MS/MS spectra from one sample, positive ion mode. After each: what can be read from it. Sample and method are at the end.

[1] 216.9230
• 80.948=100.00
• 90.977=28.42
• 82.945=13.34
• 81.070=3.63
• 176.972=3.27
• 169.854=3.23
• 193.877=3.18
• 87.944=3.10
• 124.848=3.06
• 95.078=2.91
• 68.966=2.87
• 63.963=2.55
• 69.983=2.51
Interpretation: Likely salt cluster ion: C2O2ClF3Na3+. Confidence 0.97. Retention time: 5.1 min.

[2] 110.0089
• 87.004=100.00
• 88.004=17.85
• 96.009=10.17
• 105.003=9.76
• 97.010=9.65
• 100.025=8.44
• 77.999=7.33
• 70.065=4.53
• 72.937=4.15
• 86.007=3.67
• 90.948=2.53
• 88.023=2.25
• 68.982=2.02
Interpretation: Likely magnesium adduct ion: MgC3H4NO2+. Confidence 0.94. Retention time: 5.1 min.

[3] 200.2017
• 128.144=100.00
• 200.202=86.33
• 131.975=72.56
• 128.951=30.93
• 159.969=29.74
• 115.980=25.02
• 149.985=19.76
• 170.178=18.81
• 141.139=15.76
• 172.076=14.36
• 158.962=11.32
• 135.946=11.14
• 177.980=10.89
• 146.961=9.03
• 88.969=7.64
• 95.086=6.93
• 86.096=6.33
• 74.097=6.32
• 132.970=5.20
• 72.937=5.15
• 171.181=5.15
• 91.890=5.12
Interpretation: The ion is C12H26NO+. This scan alone may not settle the call. Some main peaks are unassigned, so the spectrum may be mixed. Retention time: 5.1 min.

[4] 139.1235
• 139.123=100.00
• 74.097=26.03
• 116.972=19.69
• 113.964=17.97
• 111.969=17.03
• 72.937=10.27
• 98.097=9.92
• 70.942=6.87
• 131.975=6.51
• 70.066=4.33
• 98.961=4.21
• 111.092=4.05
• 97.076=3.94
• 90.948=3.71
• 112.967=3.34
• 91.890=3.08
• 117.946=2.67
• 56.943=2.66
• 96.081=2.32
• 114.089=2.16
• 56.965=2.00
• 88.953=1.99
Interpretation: Tentative composition C8H15N2+. The call may need more than this one scan. Retention time: 5.2 min.

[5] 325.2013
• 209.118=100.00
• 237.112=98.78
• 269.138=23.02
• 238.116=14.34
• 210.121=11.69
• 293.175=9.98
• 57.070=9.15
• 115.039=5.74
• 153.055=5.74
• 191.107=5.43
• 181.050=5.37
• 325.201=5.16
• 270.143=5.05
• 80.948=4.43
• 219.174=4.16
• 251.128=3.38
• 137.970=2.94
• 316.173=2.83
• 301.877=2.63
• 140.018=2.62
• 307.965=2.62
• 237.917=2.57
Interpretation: Ion C18H29O5+, likely [M+H]+ of C18H28O5; structure open. Confidence 0.81. Retention time: 5.2 min.
Fragment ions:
- m/z 57.070 C4H9+
- m/z 115.039 C5H7O3+
- m/z 153.055 C8H9O3+ (loss of C10H20O2)
- m/z 181.050 C9H9O4+ (loss of C9H20O)
- m/z 191.107 C12H15O2+ (loss of C6H14O3)
- m/z 209.118 C12H17O3+ (loss of C6H12O2)
- m/z 219.174 C15H23O+ (loss of C3H6O4)
- m/z 237.112 C13H17O4+ (loss of C5H12O)
- m/z 269.138 C14H21O5+ (loss of C4H8)
- m/z 293.175 C17H25O4+ (loss of CH4O)
- m/z 325.201 precursor

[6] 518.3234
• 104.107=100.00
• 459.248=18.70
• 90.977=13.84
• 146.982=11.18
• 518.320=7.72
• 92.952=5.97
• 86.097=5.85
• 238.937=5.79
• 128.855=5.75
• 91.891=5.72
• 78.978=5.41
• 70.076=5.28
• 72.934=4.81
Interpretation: Likely the lipid LPC 16:0 (C24H50NO7P, [M+Na]+). Another ion of the same compound would help confirm this. Confidence 0.84. Retention time: 5.3 min.
Fragment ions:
- m/z 86.097 C5H12N+
- m/z 104.107 C5H14NO+
- m/z 146.982 C2H5NaO4P+
- m/z 459.248 C21H41NaO7P+ (loss of C3H9N)
- m/z 518.320 precursor

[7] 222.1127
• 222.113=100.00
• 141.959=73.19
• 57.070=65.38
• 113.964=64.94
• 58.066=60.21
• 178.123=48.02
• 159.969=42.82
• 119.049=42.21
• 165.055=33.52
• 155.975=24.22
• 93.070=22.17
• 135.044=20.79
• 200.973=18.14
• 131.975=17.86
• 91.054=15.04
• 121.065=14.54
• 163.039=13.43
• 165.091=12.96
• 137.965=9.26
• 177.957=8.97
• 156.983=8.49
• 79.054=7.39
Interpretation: Tentative composition C12H16NO3+. Confidence 0.85. Retention time: 5.3 min.
Fragment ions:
- m/z 57.070 C4H9+ (loss of C8H7NO3)
- m/z 58.066 C3H8N+ (loss of C9H8O3)
- m/z 79.054 C6H7+ (loss of C6H9NO3)
- m/z 91.054 C7H7+ (loss of C5H9NO3)
- m/z 93.070 C7H9+ (loss of C5H7NO3)
- m/z 119.049 C8H7O+ (loss of C4H9NO2)
- m/z 121.065 C8H9O+ (loss of C4H7NO2)
- m/z 135.044 C8H7O2+ (loss of C4H9NO)
- m/z 163.039 C9H7O3+ (loss of C3H9N)
- m/z 165.055 C9H9O3+ (loss of C3H7N)
- m/z 165.091 C10H13O2+ (loss of C2H3NO)
- m/z 178.123 C11H16NO+ (loss of CO2)
- m/z 222.113 precursor

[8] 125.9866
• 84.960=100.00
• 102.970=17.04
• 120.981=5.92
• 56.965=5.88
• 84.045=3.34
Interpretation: Likely calcium adduct ion: CaC3H4NO2+. Confidence 0.65. Retention time: 5.3 min.

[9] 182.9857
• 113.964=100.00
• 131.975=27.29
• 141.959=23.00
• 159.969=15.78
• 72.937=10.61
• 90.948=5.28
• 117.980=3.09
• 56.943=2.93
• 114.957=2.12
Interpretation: Reads as inorganic or metal-containing ion. Confidence 0.80. Retention time: 5.3 min.

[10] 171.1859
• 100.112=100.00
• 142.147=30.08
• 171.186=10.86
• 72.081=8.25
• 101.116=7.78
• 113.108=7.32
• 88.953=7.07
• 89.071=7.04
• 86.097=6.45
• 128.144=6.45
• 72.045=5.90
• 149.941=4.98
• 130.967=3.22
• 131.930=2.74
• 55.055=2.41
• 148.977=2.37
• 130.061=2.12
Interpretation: Ion C10H23N2+, likely [M+H]+ of C10H22N2; structure open. Confidence 0.89. Retention time: 5.3 min.
Possible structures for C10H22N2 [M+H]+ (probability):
- N,N,N',N'-tetraethylethene-1,2-diamine, CCN(C=CN(CC)CC)CC, p=0.17
- something else, p=0.83
Fragment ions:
- m/z 72.081 C4H10N+ (loss of C6H13N)
- m/z 86.097 C5H12N+ (loss of C5H11N)
- m/z 100.112 C6H14N+ (loss of C4H9N)
- m/z 113.108 C6H13N2+ (loss of C4H10)
- m/z 128.144 C8H18N+ (loss of C2H5N)
- m/z 171.186 precursor

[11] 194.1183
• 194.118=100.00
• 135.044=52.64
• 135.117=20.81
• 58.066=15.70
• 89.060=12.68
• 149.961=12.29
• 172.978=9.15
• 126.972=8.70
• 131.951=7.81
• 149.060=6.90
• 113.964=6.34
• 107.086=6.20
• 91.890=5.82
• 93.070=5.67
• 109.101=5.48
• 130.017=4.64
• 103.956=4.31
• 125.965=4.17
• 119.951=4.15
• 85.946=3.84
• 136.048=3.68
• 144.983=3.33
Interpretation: Tentative composition C11H16NO2+. Confidence 0.62. Retention time: 5.3 min.
Possible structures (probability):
- (3-carboxyphenyl)methyl-trimethylazanium, C[N+](C)(C)Cc1cccc(C(=O)O)c1 as [M]+, p=0.34
- (4-carboxyphenyl)methyl-trimethylazanium, C[N+](C)(C)Cc1ccc(C(=O)O)cc1 as [M]+, p=0.12
- 1,3-Benzodioxolylbutanamine, CCC(N)Cc1ccc2c(c1)OCO2 as [M+H]+, p=0.05
- something else, p=0.49
Fragment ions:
- m/z 58.066 C3H8N+ (loss of C8H8O2)
- m/z 93.070 C7H9+ (loss of C4H7NO2)
- m/z 107.086 C8H11+ (loss of C3H5NO2)
- m/z 109.101 C8H13+ (loss of C3H3NO2)
- m/z 135.044 C8H7O2+ (loss of C3H9N)
- m/z 135.117 C10H15+ (loss of CHNO2)
- m/z 149.060 C9H9O2+ (loss of C2H7N)
- m/z 194.118 precursor

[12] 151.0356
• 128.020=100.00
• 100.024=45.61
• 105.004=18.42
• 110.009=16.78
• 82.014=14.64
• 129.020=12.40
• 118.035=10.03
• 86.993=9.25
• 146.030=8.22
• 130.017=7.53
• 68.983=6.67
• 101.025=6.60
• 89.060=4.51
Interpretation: Likely magnesium adduct ion: MgC5H7N2O2+. Confidence 0.79. Retention time: 5.3 min.

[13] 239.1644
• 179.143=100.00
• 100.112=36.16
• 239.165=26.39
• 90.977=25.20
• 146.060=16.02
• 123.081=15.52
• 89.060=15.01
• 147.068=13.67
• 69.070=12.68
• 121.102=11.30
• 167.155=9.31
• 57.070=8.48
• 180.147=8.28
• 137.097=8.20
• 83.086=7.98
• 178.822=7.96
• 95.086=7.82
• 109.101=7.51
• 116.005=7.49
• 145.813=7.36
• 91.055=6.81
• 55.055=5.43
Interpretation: Tentative composition C14H23O3+. Confidence 0.75. Retention time: 5.3 min.
Possible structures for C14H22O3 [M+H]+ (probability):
- [(4E,7E)-4,5-dimethyl-9-oxodeca-4,7-dienyl] acetate, CC(=O)C=CCC(C)=C(C)CCCOC(C)=O, p=0.13
- (4,4,6,7-tetramethyl-2-oxo-7-bicyclo[4.2.0]octanyl) acetate, CC(=O)OC1(C)CC2C(=O)CC(C)(C)CC21C, p=0.04
- COC(=O)C1(C)CCC2=C(C(C)CCO2)C1C, p=0.04
- something else, p=0.79
Fragment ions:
- m/z 55.055 C4H7+ (loss of C10H16O3)
- m/z 57.070 C4H9+ (loss of C10H14O3)
- m/z 69.070 C5H9+ (loss of C9H14O3)
- m/z 83.086 C6H11+ (loss of C8H12O3)
- m/z 91.055 C7H7+ (loss of C7H16O3)
- m/z 95.086 C7H11+ (loss of C7H12O3)
- m/z 109.101 C8H13+ (loss of C6H10O3)
- m/z 121.102 C9H13+ (loss of C5H10O3)
- m/z 123.081 C8H11O+ (loss of C6H12O2)
- m/z 137.097 C9H13O+ (loss of C5H10O2)
- m/z 179.143 C12H19O+ (loss of C2H4O2)
- m/z 239.165 precursor

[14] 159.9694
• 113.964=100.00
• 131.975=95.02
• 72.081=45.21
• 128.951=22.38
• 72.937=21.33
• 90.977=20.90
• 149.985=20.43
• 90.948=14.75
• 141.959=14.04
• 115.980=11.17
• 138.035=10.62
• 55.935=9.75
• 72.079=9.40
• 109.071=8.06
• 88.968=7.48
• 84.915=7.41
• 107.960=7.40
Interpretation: Reads as inorganic or metal-containing ion. Confidence 0.80. Retention time: 5.4 min.

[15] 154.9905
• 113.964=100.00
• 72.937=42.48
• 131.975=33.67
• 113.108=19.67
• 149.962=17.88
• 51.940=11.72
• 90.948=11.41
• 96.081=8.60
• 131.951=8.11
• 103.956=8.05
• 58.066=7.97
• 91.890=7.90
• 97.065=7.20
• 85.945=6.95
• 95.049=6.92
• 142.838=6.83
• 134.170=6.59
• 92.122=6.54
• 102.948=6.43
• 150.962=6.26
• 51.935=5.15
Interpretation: Reads as inorganic or metal-containing ion. Confidence 0.80. Retention time: 5.4 min.

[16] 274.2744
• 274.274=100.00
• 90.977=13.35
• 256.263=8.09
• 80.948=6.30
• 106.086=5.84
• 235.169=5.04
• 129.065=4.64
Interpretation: The ion is C16H36NO2+. Retention time: 5.4 min.

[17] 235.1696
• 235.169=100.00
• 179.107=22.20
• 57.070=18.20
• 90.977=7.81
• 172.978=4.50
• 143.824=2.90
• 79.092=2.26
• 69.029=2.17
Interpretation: [M+H]+ of C15H22O2, probably 3,5-Ditert-butyl-4-hydroxybenzaldehyde, CC(C)(C)c1cc(C=O)cc(C(C)(C)C)c1O. Confidence 0.84. Retention time: 5.4 min.
Possible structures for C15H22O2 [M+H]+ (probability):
- 3,5-Ditert-butyl-4-hydroxybenzaldehyde, CC(C)(C)c1cc(C=O)cc(C(C)(C)C)c1O, p=0.84
- 3,5-Di-tert-butylsalicylaldehyde, CC(C)(C)c1cc(C=O)c(O)c(C(C)(C)C)c1, p=0.08
- something else, p=0.08
Fragment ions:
- m/z 57.070 C4H9+ from *C(C)(C)C
- m/z 179.107 C11H15O2+ from *c1cc(C=O)cc(C(C)(C)C)c1O
- m/z 235.169 precursor

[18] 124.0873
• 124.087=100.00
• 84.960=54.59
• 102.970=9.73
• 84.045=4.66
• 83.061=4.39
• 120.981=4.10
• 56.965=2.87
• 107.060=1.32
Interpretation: Tentative composition C6H10N3+. May be an in-source fragment. Retention time: 5.5 min.

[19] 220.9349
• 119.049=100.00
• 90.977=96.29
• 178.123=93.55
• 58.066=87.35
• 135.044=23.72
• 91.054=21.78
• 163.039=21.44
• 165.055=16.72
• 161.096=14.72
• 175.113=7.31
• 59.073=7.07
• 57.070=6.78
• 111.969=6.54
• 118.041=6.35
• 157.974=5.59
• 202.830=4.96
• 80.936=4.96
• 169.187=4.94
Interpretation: No annotation. Retention time: 5.5 min.

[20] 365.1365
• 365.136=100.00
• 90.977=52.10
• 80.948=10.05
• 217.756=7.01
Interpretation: The ion is C20H22NaO5+. Another ion of the same compound would help confirm this. Retention time: 5.6 min.

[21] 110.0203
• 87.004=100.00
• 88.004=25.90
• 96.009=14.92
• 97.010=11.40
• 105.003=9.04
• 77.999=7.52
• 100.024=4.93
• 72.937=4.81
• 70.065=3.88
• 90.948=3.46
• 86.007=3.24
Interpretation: Likely magnesium adduct ion: MgC2H4N3O+. Confidence 0.91. Retention time: 5.6 min.

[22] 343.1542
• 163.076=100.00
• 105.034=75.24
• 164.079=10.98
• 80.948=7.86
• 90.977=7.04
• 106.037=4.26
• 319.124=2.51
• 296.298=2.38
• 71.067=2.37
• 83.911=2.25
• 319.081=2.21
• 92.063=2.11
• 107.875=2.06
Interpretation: Tentatively Di(propylene glycol) dibenzoate, CC(COCC(C)OC(=O)c1ccccc1)OC(=O)c1ccccc1 or a related isomer (C20H22O5, [M+H]+). This scan alone may not settle the call. Confidence 0.53. Retention time: 5.6 min.
Possible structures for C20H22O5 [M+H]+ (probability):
- Di(propylene glycol) dibenzoate, CC(COCC(C)OC(=O)c1ccccc1)OC(=O)c1ccccc1, p=0.35
- 2-(2-benzoyloxypropoxy)propyl benzoate, CC(COC(=O)c1ccccc1)OCC(C)OC(=O)c1ccccc1, p=0.18
- 3-(3-benzoyloxypropoxy)propyl benzoate, O=C(OCCCOCCCOC(=O)c1ccccc1)c1ccccc1, p=0.08
- something else, p=0.39
Fragment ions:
- m/z 105.034 C7H5O+
- m/z 163.076 C10H11O2+ (loss of C10H12O3)
